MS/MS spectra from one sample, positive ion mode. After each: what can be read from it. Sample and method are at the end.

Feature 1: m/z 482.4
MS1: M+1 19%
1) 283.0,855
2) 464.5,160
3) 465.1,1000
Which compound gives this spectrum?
Tentative composition C25H56NO7+. The call may need more than this one scan. Retention time: 4823 s. CE 35.

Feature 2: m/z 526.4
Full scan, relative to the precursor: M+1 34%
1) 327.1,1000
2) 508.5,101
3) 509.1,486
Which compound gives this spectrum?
Tentative composition C27H60NO8+. The call may need more than this one scan. Retention time: 4857 s. CE 35.

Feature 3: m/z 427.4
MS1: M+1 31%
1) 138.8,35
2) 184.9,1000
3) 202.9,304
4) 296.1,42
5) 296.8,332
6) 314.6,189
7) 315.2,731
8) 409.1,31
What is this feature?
Tentative composition C26H51O4+. The call may need more than this one scan. Retention time: 4870 s. CE 35.

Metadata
Organism listed for the study: Solanum lycopersicum
Mass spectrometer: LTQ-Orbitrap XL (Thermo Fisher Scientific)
This injection: organism: Solanum lycopersicum; dev stage: stage 2 fruit; tissue: fruit; isolate: KTP001
Title: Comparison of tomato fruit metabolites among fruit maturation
